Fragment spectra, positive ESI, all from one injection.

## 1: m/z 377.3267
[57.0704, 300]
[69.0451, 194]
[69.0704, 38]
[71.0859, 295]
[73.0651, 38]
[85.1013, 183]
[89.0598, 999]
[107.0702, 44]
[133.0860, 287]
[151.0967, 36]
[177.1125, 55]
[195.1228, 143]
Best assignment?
[M+H]+ of C21H44O5; a weak lead is 2-[2-[2-(2-tridecoxyethoxy)ethoxy]ethoxy]ethanol, CCCCCCCCCCCCCOCCOCCOCCOCCO or something close to it. Observed at 143 s.
Chance of each structure for C21H44O5 [M+H]+: 35% 2-[2-[2-(2-tridecoxyethoxy)ethoxy]ethoxy]ethanol, CCCCCCCCCCCCCOCCOCCOCCOCCO; 65% something else

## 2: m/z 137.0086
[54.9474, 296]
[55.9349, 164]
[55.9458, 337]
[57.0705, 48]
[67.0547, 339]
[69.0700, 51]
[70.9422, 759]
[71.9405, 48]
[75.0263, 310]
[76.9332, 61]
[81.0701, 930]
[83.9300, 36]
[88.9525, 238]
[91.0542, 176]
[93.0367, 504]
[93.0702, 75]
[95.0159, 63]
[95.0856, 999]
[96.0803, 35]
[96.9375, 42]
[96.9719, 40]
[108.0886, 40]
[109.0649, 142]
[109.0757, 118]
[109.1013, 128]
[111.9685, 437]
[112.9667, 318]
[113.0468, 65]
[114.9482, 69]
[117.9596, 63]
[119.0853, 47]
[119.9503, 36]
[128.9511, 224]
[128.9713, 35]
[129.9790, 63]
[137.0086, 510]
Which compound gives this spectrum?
No confident formula. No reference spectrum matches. Observed at 142 s.

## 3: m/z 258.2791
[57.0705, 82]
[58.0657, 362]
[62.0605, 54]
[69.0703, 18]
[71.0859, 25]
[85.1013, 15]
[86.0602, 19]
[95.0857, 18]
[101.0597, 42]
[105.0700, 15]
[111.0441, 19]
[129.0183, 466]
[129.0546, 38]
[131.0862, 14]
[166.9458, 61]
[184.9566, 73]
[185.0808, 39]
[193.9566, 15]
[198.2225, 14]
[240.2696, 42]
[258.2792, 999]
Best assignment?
Best ion formula, uncertain: C16H36NO+. Observed at 142 s.

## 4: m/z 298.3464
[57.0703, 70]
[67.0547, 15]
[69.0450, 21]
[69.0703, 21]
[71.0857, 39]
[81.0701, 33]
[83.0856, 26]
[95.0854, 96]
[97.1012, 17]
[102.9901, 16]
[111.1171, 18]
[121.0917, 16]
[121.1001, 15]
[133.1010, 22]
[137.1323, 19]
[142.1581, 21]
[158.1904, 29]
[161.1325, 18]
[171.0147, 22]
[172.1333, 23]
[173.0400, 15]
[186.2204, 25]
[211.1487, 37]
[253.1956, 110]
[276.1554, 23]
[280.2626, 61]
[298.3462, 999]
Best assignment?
Best ion formula, uncertain: C20H44N+. The call may need more than this one scan. Observed at 135 s.

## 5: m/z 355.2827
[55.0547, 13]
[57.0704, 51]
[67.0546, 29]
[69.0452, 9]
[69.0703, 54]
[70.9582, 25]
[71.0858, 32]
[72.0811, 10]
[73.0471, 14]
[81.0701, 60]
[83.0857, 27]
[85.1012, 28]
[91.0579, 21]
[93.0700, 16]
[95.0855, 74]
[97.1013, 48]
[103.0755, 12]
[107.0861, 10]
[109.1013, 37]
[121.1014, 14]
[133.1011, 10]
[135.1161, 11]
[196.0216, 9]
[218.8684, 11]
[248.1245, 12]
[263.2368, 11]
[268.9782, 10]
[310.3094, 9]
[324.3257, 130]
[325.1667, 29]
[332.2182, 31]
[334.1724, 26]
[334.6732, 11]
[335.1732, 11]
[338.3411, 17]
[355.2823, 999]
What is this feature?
Composition C19H40NaO4+; not identified further. This ion alone may not settle the call. Observed at 142 s.

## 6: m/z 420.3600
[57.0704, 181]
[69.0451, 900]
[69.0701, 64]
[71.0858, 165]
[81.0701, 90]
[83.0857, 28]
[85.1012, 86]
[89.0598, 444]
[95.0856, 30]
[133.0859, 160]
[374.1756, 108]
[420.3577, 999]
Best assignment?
Small ions: 89.0598 C4H9O2+, 69.0451 C3H5N2+, 57.0704 C4H9+. No confident formula. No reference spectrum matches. Observed at 141 s.

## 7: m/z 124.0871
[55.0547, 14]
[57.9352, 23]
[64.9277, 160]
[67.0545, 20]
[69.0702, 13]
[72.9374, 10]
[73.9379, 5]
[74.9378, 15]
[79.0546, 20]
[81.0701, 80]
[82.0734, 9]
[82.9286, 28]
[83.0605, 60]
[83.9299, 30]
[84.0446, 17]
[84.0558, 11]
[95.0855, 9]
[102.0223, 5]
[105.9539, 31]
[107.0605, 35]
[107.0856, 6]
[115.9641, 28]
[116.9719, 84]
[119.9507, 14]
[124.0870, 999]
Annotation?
Neutral losses: NH3 to 107.0605. Composition C6H10N3+; not identified further. Observed at 141 s.

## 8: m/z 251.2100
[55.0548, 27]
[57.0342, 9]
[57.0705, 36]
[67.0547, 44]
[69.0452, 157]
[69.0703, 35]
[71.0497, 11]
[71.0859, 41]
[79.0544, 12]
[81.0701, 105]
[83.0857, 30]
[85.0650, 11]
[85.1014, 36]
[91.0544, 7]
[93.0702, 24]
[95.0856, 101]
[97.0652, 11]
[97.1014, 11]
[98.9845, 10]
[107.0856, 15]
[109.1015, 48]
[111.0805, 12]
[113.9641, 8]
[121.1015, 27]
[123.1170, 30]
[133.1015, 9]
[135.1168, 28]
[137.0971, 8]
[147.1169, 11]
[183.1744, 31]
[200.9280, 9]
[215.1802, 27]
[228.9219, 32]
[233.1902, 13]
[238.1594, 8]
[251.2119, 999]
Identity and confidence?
Tentatively 1-imidazol-1-yldodecan-3-one, CCCCCCCCCC(=O)CCn1ccnc1 (C15H26N2O, [M+H]+). Observed at 137 s.
Chance of each structure for C15H26N2O [M+H]+: 50% 1-imidazol-1-yldodecan-3-one, CCCCCCCCCC(=O)CCn1ccnc1; 50% something else

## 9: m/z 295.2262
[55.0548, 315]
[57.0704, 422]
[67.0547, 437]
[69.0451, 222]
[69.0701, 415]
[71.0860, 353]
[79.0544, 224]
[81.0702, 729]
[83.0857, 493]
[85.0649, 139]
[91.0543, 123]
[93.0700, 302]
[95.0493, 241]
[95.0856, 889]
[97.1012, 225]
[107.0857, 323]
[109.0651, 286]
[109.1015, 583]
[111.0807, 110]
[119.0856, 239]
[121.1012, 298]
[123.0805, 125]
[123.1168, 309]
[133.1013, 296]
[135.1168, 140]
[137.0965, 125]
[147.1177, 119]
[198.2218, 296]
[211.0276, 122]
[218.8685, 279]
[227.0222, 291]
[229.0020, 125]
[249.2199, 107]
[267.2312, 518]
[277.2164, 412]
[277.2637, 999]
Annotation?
Neutral losses: H2O to 277.2164, CO to 267.2312, CH2O2 to 249.2199. Composition C18H31O3+; not identified further. Observed at 143 s.

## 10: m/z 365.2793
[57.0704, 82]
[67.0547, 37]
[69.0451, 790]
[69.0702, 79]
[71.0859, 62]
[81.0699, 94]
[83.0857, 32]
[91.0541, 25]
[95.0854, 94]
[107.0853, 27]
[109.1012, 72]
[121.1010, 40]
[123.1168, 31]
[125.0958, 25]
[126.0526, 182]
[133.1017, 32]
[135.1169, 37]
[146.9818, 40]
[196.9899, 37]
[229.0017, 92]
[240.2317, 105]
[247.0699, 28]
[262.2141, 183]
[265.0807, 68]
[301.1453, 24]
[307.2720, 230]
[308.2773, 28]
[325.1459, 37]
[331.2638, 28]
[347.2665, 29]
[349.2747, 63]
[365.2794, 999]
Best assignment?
Small ions: 95.0854 C7H11+, 81.0699 C6H9+, 69.0451 C3H5N2+. Candidate ion formulas, none certain: C21H37N2O3+ (56% of fragment height). Top candidate: [M+H]+ of C21H36N2O3. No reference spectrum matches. Observed at 137 s.

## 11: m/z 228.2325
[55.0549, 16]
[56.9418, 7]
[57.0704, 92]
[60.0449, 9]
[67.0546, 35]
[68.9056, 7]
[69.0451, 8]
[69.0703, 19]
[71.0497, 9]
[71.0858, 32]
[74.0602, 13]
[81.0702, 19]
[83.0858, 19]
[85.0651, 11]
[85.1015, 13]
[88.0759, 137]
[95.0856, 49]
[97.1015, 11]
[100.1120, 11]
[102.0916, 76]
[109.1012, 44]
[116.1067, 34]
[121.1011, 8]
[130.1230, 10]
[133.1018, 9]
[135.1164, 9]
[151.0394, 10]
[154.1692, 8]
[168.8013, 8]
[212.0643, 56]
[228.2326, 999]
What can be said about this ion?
[M+H]+ of C14H29NO; probably Tetradecanamide, CCCCCCCCCCCCCC(N)=O or a near isomer. Observed at 140 s.
Chance of each structure for C14H29NO [M+H]+: 89% Tetradecanamide, CCCCCCCCCCCCCC(N)=O; 11% something else

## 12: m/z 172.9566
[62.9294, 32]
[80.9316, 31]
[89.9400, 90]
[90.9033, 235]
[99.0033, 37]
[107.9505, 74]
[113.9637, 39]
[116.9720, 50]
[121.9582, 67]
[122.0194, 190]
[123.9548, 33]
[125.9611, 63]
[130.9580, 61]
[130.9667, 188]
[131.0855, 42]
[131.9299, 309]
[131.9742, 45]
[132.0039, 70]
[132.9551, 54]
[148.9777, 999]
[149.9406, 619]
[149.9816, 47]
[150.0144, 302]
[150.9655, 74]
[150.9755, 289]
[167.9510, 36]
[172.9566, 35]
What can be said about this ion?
Likely inorganic or metal-containing ion. Observed at 138 s.

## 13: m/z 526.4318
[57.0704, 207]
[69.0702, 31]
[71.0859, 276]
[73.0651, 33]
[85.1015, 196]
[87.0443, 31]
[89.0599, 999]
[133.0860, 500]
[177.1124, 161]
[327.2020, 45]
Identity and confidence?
[M+NH4]+ of C27H56O8; a weak lead is CCCCCCCCCCCCCOCCOCCOCCOCCOCCOCCOCCO or something close to it. Class: Organooxygen compounds. Observed at 140 s.
Chance of each structure for C27H56O8 [M+NH4]+: 53% CCCCCCCCCCCCCOCCOCCOCCOCCOCCOCCOCCO; 4% CC(C)CCCCCCCCCCOCCOCCOCCOCCOCCOCCOCCO; 43% something else

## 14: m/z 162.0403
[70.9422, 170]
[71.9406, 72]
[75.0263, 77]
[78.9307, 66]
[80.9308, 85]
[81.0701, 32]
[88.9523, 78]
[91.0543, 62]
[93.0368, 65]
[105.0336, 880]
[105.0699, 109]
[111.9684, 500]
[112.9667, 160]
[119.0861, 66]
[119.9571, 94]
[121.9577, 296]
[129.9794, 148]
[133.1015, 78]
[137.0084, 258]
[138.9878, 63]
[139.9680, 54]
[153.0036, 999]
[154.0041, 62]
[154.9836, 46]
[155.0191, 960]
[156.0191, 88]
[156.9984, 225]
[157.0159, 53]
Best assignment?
No confident formula. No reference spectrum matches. Observed at 144 s.

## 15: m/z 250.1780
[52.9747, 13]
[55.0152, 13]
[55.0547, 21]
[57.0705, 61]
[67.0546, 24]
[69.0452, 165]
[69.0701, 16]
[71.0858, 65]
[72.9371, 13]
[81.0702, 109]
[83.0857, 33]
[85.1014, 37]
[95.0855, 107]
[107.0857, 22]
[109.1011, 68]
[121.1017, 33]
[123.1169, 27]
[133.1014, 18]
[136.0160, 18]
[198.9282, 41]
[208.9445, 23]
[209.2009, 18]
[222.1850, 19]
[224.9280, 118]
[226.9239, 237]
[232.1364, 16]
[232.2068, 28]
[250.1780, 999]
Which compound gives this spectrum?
Composition C13H25NNaO2+; not identified further. This ion alone may not settle the call. Observed at 136 s.

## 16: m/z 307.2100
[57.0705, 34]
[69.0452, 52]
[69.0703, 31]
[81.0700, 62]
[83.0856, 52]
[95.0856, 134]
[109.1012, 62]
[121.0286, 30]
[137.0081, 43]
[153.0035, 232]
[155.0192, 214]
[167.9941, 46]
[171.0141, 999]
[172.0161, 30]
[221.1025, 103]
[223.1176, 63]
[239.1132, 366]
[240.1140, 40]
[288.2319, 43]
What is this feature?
Small ions: 109.1012 C8H13+, 95.0856 C7H11+, 81.0700 C6H9+. No confident formula. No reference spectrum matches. Observed at 136 s.

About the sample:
Acquired on: Q Exactive
Run details: run type: blank
Dataset: ABX 3D Mouse Plates 22-28
